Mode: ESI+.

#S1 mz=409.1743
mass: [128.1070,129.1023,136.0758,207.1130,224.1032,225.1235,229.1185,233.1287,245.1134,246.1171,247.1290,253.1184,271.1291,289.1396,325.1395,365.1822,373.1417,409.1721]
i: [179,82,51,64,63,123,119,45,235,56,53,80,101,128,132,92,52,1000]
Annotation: Low-mass fragments fit 136.0758 C8H10NO+, 128.1070 C7H14NO+. Often a marker: 136.0758 (tyrosine immonium); isomers are possible. Elutes at 0.7 min.

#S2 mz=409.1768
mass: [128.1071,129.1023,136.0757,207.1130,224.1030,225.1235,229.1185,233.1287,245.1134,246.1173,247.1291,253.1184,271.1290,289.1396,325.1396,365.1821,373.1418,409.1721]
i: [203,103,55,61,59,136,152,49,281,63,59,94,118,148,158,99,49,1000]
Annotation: Low-mass fragments fit 136.0757 C8H10NO+, 128.1071 C7H14NO+. Often a marker: 136.0757 (tyrosine immonium); isomers are possible. Elutes at 0.7 min.

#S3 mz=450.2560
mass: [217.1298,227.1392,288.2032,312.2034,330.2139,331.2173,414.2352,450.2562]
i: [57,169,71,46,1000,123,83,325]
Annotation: No annotation. Elutes at 0.7 min.

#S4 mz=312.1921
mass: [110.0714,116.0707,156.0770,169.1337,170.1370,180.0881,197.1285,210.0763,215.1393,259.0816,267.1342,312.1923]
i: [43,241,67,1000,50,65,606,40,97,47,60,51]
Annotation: Tentatively Pro-Val-Pro, CC(C)C(NC(=O)C1CCCN1)C(=O)N1CCCC1C(=O)O or a related isomer (C15H25N3O4, [M+H]+). Class: Carboxylic acids and derivatives. Elutes at 0.7 min.
Assigned peaks: 312.1923 precursor | 267.1342 C13H19N2O4+ (loss of C2H7N) | 215.1393 C10H19N2O3+ (loss of C5H7NO) | 210.0763 C10H12NO4+ | 197.1285 C10H17N2O2+ | 169.1337 C9H17N2O+ | 156.0770 C6H10N3O2+ | 116.0707 C5H10NO2+ | 110.0714 C5H8N3+
Chance of each structure for C15H25N3O4 [M+H]+: Pro-Val-Pro, CC(C)C(NC(=O)C1CCCN1)C(=O)N1CCCC1C(=O)O: 0.42 | Val-pro-pro, CC(C)C(N)C(=O)N1CCCC1C(=O)N1CCCC1C(=O)O: 0.11 | none of these: 0.47

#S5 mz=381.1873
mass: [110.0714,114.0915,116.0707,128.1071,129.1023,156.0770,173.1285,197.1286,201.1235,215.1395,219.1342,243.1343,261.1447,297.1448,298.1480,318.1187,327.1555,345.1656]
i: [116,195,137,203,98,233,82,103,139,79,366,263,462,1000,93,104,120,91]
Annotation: Ion C15H29N2O9+, likely [M+H]+ of C15H28N2O9; structure open. Elutes at 0.7 min.
Assigned peaks: 345.1656 C15H25N2O7+ (loss of 2 H2O) | 327.1555 C15H23N2O6+ (loss of 3 H2O) | 318.1187 C13H20NO8+ (loss of C2H9NO) | 297.1448 C14H21N2O5+ (loss of CH8O4) | 261.1447 C11H21N2O5+ | 243.1343 C11H19N2O4+ | 219.1342 C9H19N2O4+ | 215.1395 C10H19N2O3+ | 201.1235 C9H17N2O3+ | 197.1286 C10H17N2O2+ | 173.1285 C8H17N2O2+ | 128.1071 C7H14NO+ | 116.0707 C5H10NO2+ | 114.0915 C6H12NO+

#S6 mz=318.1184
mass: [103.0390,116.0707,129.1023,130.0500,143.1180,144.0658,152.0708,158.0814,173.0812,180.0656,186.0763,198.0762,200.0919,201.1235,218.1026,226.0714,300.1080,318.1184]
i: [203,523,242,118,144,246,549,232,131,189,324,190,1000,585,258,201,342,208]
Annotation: Ion C13H20NO8+, likely [M+H]+ of C13H19NO8; structure open. Elutes at 0.7 min.
Assigned peaks: 318.1184 precursor | 300.1080 C13H18NO7+ (loss of H2O) | 226.0714 C10H12NO5+ (loss of C3H8O3) | 218.1026 C9H16NO5+ | 200.0919 C9H14NO4+ | 198.0762 C9H12NO4+ | 186.0763 C8H12NO4+ | 180.0656 C9H10NO3+ | 173.0812 C8H13O4+ | 158.0814 C7H12NO3+ | 152.0708 C8H10NO2+ | 144.0658 C6H10NO3+ | 130.0500 C5H8NO3+ | 116.0707 C5H10NO2+ | 103.0390 C4H7O3+

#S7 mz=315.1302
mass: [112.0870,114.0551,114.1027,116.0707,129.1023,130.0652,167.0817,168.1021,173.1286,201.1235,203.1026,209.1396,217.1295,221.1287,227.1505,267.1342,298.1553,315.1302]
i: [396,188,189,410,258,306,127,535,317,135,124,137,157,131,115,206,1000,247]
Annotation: Low-mass fragments fit 173.1286 C8H17N2O2+, 167.0817 C8H11N2O2+, 130.0652 C9H8N+, 116.0707 C5H10NO2+, 114.1027 C5H12N3+, 114.0551 C5H8NO2+, 112.0870 C5H10N3+. Often a marker: 130.0652 (indole methylene); isomers are possible. Elutes at 0.7 min.

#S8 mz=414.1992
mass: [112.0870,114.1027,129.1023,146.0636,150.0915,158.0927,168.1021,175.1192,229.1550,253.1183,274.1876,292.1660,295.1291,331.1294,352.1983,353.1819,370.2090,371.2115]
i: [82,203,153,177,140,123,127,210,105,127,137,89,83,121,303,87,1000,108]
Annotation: Precursor loses CO2 to 370.2090. Low-mass fragments fit 158.0927 C6H12N3O2+, 150.0915 C9H12NO+, 114.1027 C5H12N3+, 112.0870 C5H10N3+. Formula candidates: C17H28N5O7+, score 0.08. Elutes at 0.8 min.

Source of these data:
Organism or sample type: Pseudomonas sp. GM60
MS platform: Q Exactive
Preparation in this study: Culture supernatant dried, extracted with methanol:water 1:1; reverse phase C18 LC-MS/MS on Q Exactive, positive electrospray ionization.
Sample: strain: Pseudomonas sp. GM60; medium: R2A; method: C18 reverse phase, positive mode, Q Exactive; extract: methanol-water (1:1); material: culture supernatant
Dataset: Populus trees 153 microbial isolates
